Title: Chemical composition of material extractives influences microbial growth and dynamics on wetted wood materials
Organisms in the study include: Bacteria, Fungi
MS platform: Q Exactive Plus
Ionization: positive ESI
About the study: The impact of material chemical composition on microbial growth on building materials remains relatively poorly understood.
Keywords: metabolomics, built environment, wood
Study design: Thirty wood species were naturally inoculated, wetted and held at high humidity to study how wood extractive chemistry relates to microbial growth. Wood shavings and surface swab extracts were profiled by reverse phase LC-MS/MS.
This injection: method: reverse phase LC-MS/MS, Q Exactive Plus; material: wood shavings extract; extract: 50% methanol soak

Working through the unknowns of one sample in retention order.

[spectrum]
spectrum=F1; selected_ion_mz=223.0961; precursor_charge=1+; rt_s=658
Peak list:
149.023;100% = C8H5O3+ (loss of C4H10O)
141.958;29%
113.963;21%
137.964;20%
97.969;13%
177.054;10% = C10H9O3+ (loss of C2H6O)
140.961;10%
182.961;8%
138.972;6%
159.945;6%
150.026;5%
141.935;4%
156.982;4%
155.974;4%
96.972;4%
Call: Tentatively Diethyl phthalate, CCOC(=O)c1ccccc1C(=O)OCC (C12H14O4, [M+H]+).
Ranked candidates for C12H14O4 [M+H]+: Diethyl phthalate, CCOC(=O)c1ccccc1C(=O)OCC, p=0.57 | something else, p=0.43

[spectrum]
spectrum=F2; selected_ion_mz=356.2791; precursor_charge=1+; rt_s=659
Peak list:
161.096;100% = C11H13O+
249.184;95%
177.091;38% = C11H13O2+
187.111;36% = C13H15O+
176.119;29%
315.195;23%
121.065;22% = C8H9O+
118.078;18%
165.091;8% = C10H13O2+
57.070;6% = C4H9+
227.128;5% = C12H19O4+
162.099;5%
133.101;5% = C10H13+
89.060;4%
175.112;4% = C12H15O+
Call: Tentatively 1,4-bis(2-tert-butylperoxypropan-2-yl)benzene, CC(C)(C)OOC(C)(C)c1ccc(C(C)(C)OOC(C)(C)C)cc1 (C20H34O4, [M+NH4]+).
Ranked candidates for C20H34O4 [M+NH4]+: 1,4-bis(2-tert-butylperoxypropan-2-yl)benzene, CC(C)(C)OOC(C)(C)c1ccc(C(C)(C)OOC(C)(C)C)cc1, p=0.54 | something else, p=0.46

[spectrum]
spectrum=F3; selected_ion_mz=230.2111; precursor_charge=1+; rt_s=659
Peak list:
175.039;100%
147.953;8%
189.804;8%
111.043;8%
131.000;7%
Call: Ion formula probably C13H28NO2+.

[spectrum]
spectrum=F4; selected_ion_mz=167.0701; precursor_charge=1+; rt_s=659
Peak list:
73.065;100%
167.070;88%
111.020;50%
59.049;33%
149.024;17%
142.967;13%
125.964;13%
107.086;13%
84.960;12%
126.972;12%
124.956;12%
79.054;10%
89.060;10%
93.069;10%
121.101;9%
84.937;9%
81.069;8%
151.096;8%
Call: Ion C9H11O3+, likely [M+H]+ of C9H10O3; structure open.

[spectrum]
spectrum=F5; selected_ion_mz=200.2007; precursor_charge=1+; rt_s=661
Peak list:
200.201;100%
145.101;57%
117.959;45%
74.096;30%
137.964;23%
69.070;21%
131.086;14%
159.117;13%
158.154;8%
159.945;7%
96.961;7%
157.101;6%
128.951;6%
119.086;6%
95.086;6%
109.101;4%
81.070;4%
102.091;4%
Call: Ion C12H26NO+, likely [M+H]+ of C12H25NO; structure open. Some main peaks are unassigned, so the spectrum may be mixed.

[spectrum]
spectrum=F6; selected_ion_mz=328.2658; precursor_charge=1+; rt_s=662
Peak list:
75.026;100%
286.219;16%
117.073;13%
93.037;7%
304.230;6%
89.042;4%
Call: Neutral losses: C3H6 to 286.219. Ranked ion formulas (unconfirmed): C19H38NOS+, score 0.13.

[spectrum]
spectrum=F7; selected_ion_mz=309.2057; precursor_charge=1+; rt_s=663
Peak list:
117.054;100% = C5H9O3+
73.065;38% = C4H9O+
55.054;32% = C4H7+
193.122;18% = C12H17O2+
63.008;14% = CH3O3+
268.227;6%
89.060;5%
118.058;5%
Call: Ion C18H29O4+, likely [M+H]+ of C18H28O4; structure open.

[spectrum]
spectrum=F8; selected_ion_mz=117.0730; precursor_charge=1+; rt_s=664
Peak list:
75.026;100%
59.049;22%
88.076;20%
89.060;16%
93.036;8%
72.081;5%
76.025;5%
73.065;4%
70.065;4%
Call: Neutral losses: C3H6 to 75.026.

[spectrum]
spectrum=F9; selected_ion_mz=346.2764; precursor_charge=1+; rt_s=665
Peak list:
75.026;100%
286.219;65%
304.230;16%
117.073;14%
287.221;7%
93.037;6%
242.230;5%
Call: Neutral losses: C3H6 to 304.230. Ranked ion formulas (unconfirmed): C19H40NO2S+, score 0.26.

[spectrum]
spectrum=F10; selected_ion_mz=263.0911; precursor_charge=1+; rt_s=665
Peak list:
75.026;100%
263.091;95% = C14H15O5+ precursor
191.034;87% = C10H7O4+ (loss of C4H8O)
161.096;14% = C11H13O+
245.081;9% = C14H13O4+ (loss of H2O)
89.042;8%
203.069;8% = C12H11O3+ (loss of C2H4O2)
113.963;7%
156.032;7%
179.204;7%
78.037;6%
93.036;6%
85.007;5%
51.912;5%
57.070;5% = C4H9+
Call: Ion C14H15O5+, likely [M+H]+ of C14H14O5; structure open. Likely class: Coumarins and derivatives.

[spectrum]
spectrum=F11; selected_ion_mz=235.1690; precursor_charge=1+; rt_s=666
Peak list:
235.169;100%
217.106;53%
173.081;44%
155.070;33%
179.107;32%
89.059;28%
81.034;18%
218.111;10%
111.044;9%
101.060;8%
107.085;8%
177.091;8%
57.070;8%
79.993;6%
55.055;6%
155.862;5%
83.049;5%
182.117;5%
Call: The ion is C15H23O2+. A better scan would help confirm this.

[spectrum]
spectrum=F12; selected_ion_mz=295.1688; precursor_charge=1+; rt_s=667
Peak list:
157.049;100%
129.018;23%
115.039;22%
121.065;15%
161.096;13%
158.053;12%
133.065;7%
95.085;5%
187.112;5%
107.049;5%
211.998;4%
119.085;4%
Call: Ion formula probably C20H23O2+. This ion alone may not settle the call. Some main peaks are unassigned, so the spectrum may be mixed.

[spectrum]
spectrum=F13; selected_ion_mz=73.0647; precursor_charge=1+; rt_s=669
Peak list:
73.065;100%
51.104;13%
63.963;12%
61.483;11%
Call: The ion is C4H9O+. Possibly formed in the source.

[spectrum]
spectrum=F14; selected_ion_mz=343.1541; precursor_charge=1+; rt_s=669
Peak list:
163.075;100% = C10H11O2+
105.033;86% = C7H5O+
75.026;71%
301.142;13% = C18H21O4+ (loss of C2H2O)
117.073;5%
93.036;4%
Call: Tentatively Di(propylene glycol) dibenzoate, CC(COCC(C)OC(=O)c1ccccc1)OC(=O)c1ccccc1 (C20H22O5, [M+H]+).
Ranked candidates for C20H22O5 [M+H]+: Di(propylene glycol) dibenzoate, CC(COCC(C)OC(=O)c1ccccc1)OC(=O)c1ccccc1, p=0.57 | 2-(2-benzoyloxypropoxy)propyl benzoate, CC(COC(=O)c1ccccc1)OCC(C)OC(=O)c1ccccc1, p=0.11 | 3-(3-benzoyloxypropoxy)propyl benzoate, O=C(OCCCOCCCOC(=O)c1ccccc1)c1ccccc1, p=0.10 | 2-(1-benzoyloxypropan-2-yloxy)propyl benzoate, CC(COC(=O)c1ccccc1)OC(C)COC(=O)c1ccccc1, p=0.09 | something else, p=0.13

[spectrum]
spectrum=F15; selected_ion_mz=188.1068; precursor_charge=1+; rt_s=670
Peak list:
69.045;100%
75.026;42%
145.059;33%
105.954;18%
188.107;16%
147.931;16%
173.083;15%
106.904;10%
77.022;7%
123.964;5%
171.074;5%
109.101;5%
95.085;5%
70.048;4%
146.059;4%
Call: Ion formula probably C12H14NO+. This ion alone may not settle the call. Some main peaks are unassigned, so the spectrum may be mixed.
